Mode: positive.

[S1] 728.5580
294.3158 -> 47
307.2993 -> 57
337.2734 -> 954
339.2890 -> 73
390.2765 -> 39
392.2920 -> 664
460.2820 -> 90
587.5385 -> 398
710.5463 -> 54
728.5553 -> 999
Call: Tentatively the lipid PE O-36:3 (C41H78NO7P, [M+H]+). Elutes at 7.3 min.
Fragment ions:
  294.3158 = C20H40N+
  307.2993 = C21H39O+
  337.2734 = C21H37O3+
  339.2890 = C21H39O3+
  390.2765 = C20H41NO4P+
  392.2920 = C20H43NO4P+
  460.2820 = C23H43NO6P+
  587.5385 = C39H71O3+
  710.5463 = C41H77NO6P+ (H2O lost)
  728.5553 = C41H79NO7P+ precursor

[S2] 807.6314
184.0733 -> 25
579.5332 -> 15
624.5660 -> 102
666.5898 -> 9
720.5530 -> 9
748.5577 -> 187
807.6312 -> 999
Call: Ion formula C45H89N2NaO6P+; adduct and structure open. Elutes at 7.3 min.

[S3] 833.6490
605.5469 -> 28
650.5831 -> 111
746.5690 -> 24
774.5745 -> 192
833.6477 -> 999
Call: Likely the lipid SM 42:3;O2 (C47H91N2O6P, [M+Na]+). Elutes at 7.3 min.
Fragment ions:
  746.5690 = C42H80N2NaO5P+•
  774.5745 = C44H82NNaO6P+ (C3H9N lost)
  833.6477 = C47H91N2NaO6P+ precursor

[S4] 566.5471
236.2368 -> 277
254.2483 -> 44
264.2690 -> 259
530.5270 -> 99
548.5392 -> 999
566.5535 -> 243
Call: Tentatively the lipid Cer 36:1;O2 (C36H71NO3, [M+H]+). Elutes at 7.4 min.
Fragment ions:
  236.2368 = C16H30N+
  254.2483 = C16H32NO+
  264.2690 = C18H34N+
  548.5392 = C36H70NO2+ (H2O lost)
  566.5535 = C36H72NO3+ precursor

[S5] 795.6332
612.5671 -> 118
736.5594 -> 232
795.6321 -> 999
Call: Ion C44H89N2NaO6P+, likely [M+Na]+ of C44H89N2O6P; structure open. Class: Sphingolipids. Elutes at 7.4 min.
Fragment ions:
  736.5594 = C41H80NNaO6P+ (C3H9N lost)
  795.6321 = C44H89N2NaO6P+ precursor

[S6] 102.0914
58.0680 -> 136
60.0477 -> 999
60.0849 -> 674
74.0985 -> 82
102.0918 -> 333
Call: Ion formula probably C5H12NO+. Elutes at 7.5 min.

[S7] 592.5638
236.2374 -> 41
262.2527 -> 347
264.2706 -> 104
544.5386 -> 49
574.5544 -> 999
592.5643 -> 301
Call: Tentatively the lipid Cer 38:2;O2 (C38H73NO3, [M+H]+). Elutes at 7.6 min.
Fragment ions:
  236.2374 = C16H30N+
  262.2527 = C18H32N+
  574.5544 = C38H72NO2+ (H2O lost)
  592.5643 = C38H74NO3+ precursor

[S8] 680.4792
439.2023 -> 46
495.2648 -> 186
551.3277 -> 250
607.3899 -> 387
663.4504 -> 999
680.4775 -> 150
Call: Ion formula C42H67NO4P+; adduct and structure open. Elutes at 7.6 min.

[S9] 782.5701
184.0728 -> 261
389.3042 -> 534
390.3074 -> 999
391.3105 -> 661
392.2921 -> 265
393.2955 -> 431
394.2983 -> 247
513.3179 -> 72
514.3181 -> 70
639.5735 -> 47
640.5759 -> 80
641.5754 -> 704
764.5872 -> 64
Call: Ion C44H81NO8P+, likely [M+H]+ of C44H80NO8P; structure open. Class: Glycerophospholipids. Elutes at 7.6 min.
Fragment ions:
  184.0728 = C5H15NO4P+
  389.3042 = C25H41O3+
  391.3105 = C24H41NO3+•
  392.2921 = C20H43NO4P+
  639.5735 = C43H75O3+

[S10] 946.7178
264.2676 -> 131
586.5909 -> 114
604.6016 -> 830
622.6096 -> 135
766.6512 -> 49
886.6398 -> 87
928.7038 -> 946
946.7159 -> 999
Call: Ion formula C52H100NO13+; adduct and structure open. Elutes at 7.6 min.

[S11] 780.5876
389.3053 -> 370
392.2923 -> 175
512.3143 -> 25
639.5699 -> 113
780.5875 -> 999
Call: Tentatively the lipid PE O-40:5 (C45H82NO7P, [M+H]+). Elutes at 7.6 min.
Fragment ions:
  389.3053 = C25H41O3+
  392.2923 = C20H43NO4P+
  512.3143 = C27H47NO6P+
  639.5699 = C43H75O3+
  780.5875 = C45H83NO7P+ precursor

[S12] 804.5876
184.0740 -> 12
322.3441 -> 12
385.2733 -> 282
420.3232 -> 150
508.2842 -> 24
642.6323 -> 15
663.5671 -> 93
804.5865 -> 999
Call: Likely the lipid PE O-42:7 (C47H82NO7P, [M+H]+). Elutes at 7.6 min.
Fragment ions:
  184.0740 = C5H15NO4P+
  420.3232 = C22H47NO4P+
  508.2842 = C27H43NO6P+
  804.5865 = C47H83NO7P+ precursor

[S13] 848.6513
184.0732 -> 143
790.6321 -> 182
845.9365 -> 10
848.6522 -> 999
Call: Ion formula probably C50H91NO7P+. Elutes at 7.7 min.

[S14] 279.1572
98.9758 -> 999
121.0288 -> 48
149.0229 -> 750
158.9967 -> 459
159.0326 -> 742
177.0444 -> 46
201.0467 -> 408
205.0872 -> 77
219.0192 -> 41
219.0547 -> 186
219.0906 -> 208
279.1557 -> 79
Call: Probably not a sample metabolite as such: calcium adduct ion, CaC10H27N2O4+. Elutes at 7.7 min.

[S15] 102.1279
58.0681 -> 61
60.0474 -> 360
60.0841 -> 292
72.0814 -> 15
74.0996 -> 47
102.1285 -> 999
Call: Ion formula probably C6H16N+. Elutes at 7.8 min.

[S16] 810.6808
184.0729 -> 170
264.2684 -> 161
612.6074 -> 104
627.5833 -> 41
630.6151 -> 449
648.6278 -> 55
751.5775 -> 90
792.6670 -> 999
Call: Ion formula probably C48H92NO8+. The call may need more than this one scan. Elutes at 7.9 min.

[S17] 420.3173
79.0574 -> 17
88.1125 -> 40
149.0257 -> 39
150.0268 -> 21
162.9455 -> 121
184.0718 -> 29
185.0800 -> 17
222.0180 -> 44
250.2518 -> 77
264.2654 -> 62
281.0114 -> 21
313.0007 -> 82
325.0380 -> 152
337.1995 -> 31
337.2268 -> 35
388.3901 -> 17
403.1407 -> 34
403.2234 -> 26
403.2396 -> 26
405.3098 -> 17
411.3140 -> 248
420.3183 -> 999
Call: By mass alone: 88.1125 C5H14N+. Formula: undetermined. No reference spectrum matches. Elutes at 7.9 min.

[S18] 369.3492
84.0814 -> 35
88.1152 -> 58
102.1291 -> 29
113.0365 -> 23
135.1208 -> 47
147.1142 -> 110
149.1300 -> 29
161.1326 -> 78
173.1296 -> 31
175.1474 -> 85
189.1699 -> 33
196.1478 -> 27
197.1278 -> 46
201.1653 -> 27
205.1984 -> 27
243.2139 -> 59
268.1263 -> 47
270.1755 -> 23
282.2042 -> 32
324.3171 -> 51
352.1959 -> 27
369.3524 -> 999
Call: By mass alone: 161.1326 C12H17+, 84.0814 C5H10N+. Formula: undetermined. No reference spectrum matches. Elutes at 8.0 min.

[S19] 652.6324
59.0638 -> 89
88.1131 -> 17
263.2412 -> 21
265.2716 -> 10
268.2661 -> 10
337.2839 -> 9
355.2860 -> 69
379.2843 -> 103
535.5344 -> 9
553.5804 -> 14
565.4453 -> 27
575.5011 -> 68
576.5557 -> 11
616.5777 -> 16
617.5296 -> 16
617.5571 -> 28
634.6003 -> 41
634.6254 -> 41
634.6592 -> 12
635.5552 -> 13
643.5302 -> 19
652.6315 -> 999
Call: Mass differences fit H2O to 634.6254. By mass alone: 88.1131 C5H14N+. Formula: undetermined. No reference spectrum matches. Elutes at 8.0 min.

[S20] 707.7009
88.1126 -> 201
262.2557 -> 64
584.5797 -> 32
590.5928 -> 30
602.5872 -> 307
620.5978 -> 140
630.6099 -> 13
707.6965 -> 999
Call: By mass alone: 88.1126 C5H14N+. Candidate ion formulas, none certain: C45H91N2O3+, score 0.12. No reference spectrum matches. Elutes at 8.0 min.

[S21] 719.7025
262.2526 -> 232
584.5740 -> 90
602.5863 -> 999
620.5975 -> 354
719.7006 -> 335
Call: Candidate ion formulas, none certain: C46H91N2O3+, score 0.74. The first would be C46H90N2O3 as [M+H]+. Under C46H91N2O3+: fragments: 620.5975 C40H78NO3+, 602.5863 C40H76NO2+, 262.2526 C18H32N+. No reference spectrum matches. Elutes at 8.0 min.

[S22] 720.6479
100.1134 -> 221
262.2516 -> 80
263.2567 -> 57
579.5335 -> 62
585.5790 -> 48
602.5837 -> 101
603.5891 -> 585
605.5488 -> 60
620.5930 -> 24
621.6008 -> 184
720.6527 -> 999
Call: Ion formula probably C45H86NO5+. Elutes at 8.1 min.
Fragment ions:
  579.5335 = C37H71O4+
  603.5891 = C44H75+
  605.5488 = C39H73O4+
  621.6008 = C44H77O+ (CH9NO4 lost)
  720.6527 = C45H86NO5+ precursor

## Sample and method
Organism or sample type: Homo sapiens
Study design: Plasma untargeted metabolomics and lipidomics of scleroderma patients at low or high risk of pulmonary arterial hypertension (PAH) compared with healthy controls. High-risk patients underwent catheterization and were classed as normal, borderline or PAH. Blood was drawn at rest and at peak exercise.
Sample metadata: treatment: peak exercise; material: plasma; clinical group: scleroderma, high risk, normal pulmonary pressures; method: reversed-phase LC-MS, positive mode, QTOF
Title: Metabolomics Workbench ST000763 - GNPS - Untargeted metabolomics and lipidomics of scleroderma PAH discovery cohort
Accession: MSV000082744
